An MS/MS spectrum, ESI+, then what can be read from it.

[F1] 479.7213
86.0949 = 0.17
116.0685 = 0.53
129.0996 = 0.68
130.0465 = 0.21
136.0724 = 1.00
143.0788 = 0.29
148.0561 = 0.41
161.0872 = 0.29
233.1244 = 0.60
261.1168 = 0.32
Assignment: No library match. No formula scored well. It comes off at 146 s.

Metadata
Species: Mus musculus
Mass spectrometer: impact
Method: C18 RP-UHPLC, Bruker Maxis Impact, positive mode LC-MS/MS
Tags: GNPS, Metabolomics, mus musculus
